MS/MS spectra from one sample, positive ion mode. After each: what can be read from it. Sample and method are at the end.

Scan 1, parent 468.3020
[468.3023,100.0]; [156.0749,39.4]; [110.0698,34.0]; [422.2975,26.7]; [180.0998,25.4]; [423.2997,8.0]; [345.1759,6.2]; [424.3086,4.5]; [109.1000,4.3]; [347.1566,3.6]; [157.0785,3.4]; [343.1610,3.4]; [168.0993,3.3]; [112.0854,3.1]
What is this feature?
Losses from the precursor: CH2O2 to 422.2975. Tentative composition C24H42N3O6+. RT 4.4 min.

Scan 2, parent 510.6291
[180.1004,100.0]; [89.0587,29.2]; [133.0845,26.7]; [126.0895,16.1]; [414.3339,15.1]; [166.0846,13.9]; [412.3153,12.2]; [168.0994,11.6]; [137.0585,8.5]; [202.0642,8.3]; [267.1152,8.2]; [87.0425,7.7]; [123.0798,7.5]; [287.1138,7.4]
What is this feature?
By mass alone: 89.0587 C4H9O2+, 87.0425 C4H7O2+. Commonly read as 89.0587 (polyethylene glycol unit), though other structures fit. RT 4.4 min.

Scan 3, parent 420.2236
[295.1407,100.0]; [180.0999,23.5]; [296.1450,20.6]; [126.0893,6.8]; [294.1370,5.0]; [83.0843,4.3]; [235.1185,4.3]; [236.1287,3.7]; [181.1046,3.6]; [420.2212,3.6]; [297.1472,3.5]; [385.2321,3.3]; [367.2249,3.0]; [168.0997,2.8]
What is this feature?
Tentative composition C25H30N3O3+. RT 4.5 min.

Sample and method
Organism: Homo sapiens
Instrument: maXis
Extract: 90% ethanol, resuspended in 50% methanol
Material: feces (swab extract)
Method: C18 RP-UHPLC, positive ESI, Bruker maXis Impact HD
Data set: feeding study
Keywords: human, fecal, swab wash test
Accession: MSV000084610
